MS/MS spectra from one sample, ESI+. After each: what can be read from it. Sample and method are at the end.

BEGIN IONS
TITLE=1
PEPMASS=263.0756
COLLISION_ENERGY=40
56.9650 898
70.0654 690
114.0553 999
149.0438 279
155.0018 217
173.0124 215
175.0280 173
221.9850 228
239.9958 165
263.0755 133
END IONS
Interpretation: By mass alone: 114.0553 C5H8NO2+, 70.0654 C4H8N+. Possible markers: 70.0654 (proline immonium).

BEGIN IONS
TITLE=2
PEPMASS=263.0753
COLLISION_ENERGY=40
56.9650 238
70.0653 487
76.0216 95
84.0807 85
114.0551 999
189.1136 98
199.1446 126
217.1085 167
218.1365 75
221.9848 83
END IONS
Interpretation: By mass alone: 114.0551 C5H8NO2+, 84.0807 C5H10N+, 70.0653 C4H8N+. Possible markers: 70.0653 (proline immonium).

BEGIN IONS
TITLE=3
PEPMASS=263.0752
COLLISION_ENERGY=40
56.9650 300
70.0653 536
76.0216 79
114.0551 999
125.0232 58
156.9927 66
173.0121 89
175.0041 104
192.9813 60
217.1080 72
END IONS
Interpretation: By mass alone: 125.0232 C6H5O3+, 114.0551 C5H8NO2+, 70.0653 C4H8N+. Possible markers: 70.0653 (proline immonium).

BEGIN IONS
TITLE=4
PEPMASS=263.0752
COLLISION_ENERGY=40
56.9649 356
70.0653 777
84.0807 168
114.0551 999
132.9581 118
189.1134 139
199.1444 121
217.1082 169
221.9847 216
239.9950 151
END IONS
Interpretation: By mass alone: 114.0551 C5H8NO2+, 84.0807 C5H10N+, 70.0653 C4H8N+. Possible markers: 84.0807 (lysine or pipecolate immonium), 70.0653 (proline immonium).

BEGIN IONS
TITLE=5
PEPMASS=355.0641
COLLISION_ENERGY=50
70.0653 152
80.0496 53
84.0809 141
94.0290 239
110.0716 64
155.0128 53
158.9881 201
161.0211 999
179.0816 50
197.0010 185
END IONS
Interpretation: By mass alone: 110.0716 C5H8N3+, 94.0290 C5H4NO+, 84.0809 C5H10N+, 80.0496 C5H6N+, 70.0653 C4H8N+. Possible markers: 70.0653 (proline immonium).

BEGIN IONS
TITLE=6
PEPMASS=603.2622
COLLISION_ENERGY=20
129.1025 982 C6H13N2O+
226.1188 249 C10H16N3O3+
231.0977 193 C9H15N2O5+
244.1294 446 C10H18N3O4+
337.1510 59 C15H21N4O5+
355.1614 296
359.1927 73
373.1721 438
470.2249 30
603.2623 999 C24H39N6O12+ precursor
END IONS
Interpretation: C24H39N6O12+; most likely C24H38N6O12 as [M+H]+. No structure assigned. A better scan would help confirm this. (p = 0.92).

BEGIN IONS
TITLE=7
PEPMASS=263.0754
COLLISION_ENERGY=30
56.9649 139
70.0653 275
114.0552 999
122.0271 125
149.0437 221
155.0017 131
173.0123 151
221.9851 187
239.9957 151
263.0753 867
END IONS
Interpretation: By mass alone: 114.0552 C5H8NO2+, 70.0653 C4H8N+. Possible markers: 70.0653 (proline immonium).

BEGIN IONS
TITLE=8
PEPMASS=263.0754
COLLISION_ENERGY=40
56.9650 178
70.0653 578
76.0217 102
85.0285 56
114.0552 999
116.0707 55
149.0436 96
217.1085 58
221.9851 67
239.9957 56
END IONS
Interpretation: By mass alone: 116.0707 C5H10NO2+, 114.0552 C5H8NO2+, 85.0285 C4H5O2+, 70.0653 C4H8N+. Possible markers: 70.0653 (proline immonium).

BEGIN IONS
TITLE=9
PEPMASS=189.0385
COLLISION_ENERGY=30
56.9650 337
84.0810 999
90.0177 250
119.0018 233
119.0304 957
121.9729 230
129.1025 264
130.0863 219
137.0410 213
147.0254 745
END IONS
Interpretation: Not annotated.

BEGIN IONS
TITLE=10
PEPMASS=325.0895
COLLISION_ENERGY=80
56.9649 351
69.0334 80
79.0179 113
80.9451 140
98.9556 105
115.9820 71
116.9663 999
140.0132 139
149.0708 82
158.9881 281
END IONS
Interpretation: By mass alone: 149.0708 C8H9N2O+, 79.0179 C5H3O+, 69.0334 C4H5O+.

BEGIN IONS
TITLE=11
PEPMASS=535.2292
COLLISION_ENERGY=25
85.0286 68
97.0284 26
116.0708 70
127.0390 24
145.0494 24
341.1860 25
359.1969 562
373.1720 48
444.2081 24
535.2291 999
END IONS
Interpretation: Precursor loses C6H8O6 to 359.1969. By mass alone: 116.0708 C5H10NO2+, 85.0286 C4H5O2+.

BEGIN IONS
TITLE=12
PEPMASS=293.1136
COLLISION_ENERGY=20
84.0809 16
132.9697 14
158.9854 22
161.0711 999 C9H9N2O+ (C5H8O4 lost)
179.0230 22
197.0012 17
207.0059 14
232.9959 15
251.0068 14
293.1147 84 C14H17N2O5+ precursor
END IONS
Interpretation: C14H17N2O5+; most likely C14H16N2O5 as [M+H]+. No structure assigned. (p = 0.73).

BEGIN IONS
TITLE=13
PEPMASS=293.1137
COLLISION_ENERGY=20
120.0656 44 C4H10NO3+ (C10H7NO2 lost)
146.0272 23
161.0711 999 C9H9N2O+ (C5H8O4 lost)
229.0644 34
233.0043 31
247.0747 121
251.9958 33
270.0052 41
283.0359 25
293.1139 167 C14H17N2O5+ precursor
END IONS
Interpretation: Best ion formula, uncertain: C14H17N2O5+. (p = 0.63).

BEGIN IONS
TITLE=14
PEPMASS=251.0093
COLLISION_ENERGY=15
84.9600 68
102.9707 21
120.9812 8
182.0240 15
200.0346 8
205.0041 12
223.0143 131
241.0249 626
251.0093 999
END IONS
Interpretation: Likely calcium adduct ion: CaC7H7N4O4+. (p = 0.51).

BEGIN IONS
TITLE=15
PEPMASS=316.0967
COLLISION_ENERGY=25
74.0061 10
100.0218 142 C4H6NS+
120.0811 11
140.0345 16
140.0709 61 C7H10NO2+ (C5H8N2O3S lost)
166.0866 13
203.0488 202 C7H11N2O3S+ (C5H7NO2 lost)
213.0695 999 C9H13N2O2S+ (C3H5NO3 lost)
316.0968 83 C12H18N3O5S+ precursor
END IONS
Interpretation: C12H18N3O5S+; most likely C12H17N3O5S as [M+H]+. No structure assigned. (p = 0.87).

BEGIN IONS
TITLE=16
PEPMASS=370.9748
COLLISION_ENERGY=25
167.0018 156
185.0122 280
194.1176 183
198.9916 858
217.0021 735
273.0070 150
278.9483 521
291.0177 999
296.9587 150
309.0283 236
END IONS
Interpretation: Likely metal adduct ion. (p = 0.52).

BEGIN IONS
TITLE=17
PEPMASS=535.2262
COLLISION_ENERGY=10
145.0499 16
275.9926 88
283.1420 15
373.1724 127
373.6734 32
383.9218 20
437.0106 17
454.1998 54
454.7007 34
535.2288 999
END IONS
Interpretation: Precursor loses C6H10O5 to 373.1724. By mass alone: 145.0499 C6H9O4+.

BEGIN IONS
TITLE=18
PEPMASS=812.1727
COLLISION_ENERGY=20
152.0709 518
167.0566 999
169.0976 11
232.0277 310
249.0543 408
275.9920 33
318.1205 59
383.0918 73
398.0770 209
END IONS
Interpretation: Likely siloxane background ion. (p = 0.95).

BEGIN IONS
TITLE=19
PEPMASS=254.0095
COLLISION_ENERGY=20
174.0528 999 C8H9NNaO2+ (SO3 lost)
192.0634 19
254.0097 143 C8H9NNaO5S+ precursor
END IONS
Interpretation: Likely Paracetamol sulfate, CC(=O)Nc1ccc(OS(=O)(=O)O)cc1 (C8H9NO5S, [M+Na]+). A better scan would help confirm this. (p = 0.72).
Ranked candidates for C8H9NO5S [M+Na]+: 72% Paracetamol sulfate, CC(=O)Nc1ccc(OS(=O)(=O)O)cc1; 3% Captan SO3, O=C1N=C(OS(=O)(=O)O)C2CC=CCC12; 25% other

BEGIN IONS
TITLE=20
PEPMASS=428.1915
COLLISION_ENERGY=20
132.8637 5
136.0386 20 C7H6NO2+
252.1235 5
252.1590 404 C14H22NO3+ (C6H8O6 lost)
253.1624 37
315.1329 20
410.1800 26
428.1913 999 C20H30NO9+ precursor
END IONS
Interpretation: Best ion formula, uncertain: C20H30NO9+. Class: Organooxygen compounds. (p = 0.80).

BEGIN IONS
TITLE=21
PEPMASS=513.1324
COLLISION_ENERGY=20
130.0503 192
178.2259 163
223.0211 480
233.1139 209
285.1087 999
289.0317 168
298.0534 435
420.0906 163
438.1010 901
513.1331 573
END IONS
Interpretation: Precursor loses C2H5NO2 to 438.1010. By mass alone: 130.0503 C5H8NO3+.

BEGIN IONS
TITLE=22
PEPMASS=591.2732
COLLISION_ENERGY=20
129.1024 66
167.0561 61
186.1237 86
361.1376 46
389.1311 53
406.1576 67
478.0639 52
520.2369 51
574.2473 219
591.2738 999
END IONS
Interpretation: Candidate ion formulas, none certain: C31H36FN6O5+ (score 0.08, explains 69%). Precursor loses NH3 to 574.2473. By mass alone: 129.1024 C6H13N2O+.

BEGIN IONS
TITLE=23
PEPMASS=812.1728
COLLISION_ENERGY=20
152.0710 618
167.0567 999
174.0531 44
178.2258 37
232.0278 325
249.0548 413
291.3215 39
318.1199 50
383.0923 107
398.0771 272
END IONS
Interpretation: Likely siloxane background ion. (p = 0.95).

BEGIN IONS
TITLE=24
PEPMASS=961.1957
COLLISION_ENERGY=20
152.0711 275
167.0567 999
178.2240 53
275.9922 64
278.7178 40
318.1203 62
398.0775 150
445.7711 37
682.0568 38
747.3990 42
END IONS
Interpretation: Likely siloxane background ion. (p = 0.95).

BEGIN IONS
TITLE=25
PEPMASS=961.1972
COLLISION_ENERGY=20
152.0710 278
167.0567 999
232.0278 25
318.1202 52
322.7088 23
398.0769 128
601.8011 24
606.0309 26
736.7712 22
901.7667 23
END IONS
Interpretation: Likely siloxane background ion. (p = 0.95).

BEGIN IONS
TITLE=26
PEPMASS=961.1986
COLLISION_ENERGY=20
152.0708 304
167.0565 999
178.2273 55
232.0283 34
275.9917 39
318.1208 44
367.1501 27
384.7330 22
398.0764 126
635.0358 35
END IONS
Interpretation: Likely siloxane background ion. (p = 0.95).

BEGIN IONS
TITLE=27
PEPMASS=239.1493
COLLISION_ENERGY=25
70.0652 29
84.0811 43
89.0600 999 C4H9O2+ (C6H14O4 lost)
133.0863 245 C6H13O3+ (C4H10O3 lost)
150.0549 27
176.1074 95
193.1059 32
197.0014 96
212.0007 25
221.0924 35
END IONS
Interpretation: Tentatively pentaethylene glycol, OCCOCCOCCOCCOCCO (C10H22O6, [M+H]+). Class: Organooxygen compounds. (p = 0.52).
Ranked candidates for C10H22O6 [M+H]+: 52% pentaethylene glycol, OCCOCCOCCOCCOCCO; 4% 2-[2-[1-[2-(2-hydroxyethoxy)ethoxy]ethoxy]ethoxy]ethanol, CC(OCCOCCO)OCCOCCO; 44% other

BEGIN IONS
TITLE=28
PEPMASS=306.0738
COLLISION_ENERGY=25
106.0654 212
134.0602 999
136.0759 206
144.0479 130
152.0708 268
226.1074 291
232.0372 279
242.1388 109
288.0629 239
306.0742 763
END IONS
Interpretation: Candidate ion formulas, none certain: C11H17NO7P+ (score 0.85, explains 77%). The first would be C11H16NO7P as [M+H]+. If C11H17NO7P+: assigned ions: 288.0629 C11H15NO6P+, 232.0372 C8H11NO5P+, 226.1074 C11H16NO4+, 152.0708 C8H10NO2+, 136.0759 C8H10NO+, 134.0602 C8H8NO+, 106.0654 C7H8N+. Precursor loses H2O to 288.0629, HPO3 to 226.1074.

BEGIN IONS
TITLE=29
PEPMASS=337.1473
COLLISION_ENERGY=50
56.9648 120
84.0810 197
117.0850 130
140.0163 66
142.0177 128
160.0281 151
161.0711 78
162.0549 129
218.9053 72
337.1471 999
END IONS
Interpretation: By mass alone: 84.0810 C5H10N+. Possible markers: 84.0810 (lysine or pipecolate immonium).

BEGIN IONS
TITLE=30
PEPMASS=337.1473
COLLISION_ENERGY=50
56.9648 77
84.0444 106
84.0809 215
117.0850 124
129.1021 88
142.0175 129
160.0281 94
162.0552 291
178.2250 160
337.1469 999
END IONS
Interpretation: By mass alone: 129.1021 C6H13N2O+, 84.0809 C5H10N+, 84.0444 C4H6NO+. Possible markers: 84.0809 (lysine or pipecolate immonium), 84.0444 (glutamate or glutamine fragment).

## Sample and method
Source given for the study: Homo sapiens
Title: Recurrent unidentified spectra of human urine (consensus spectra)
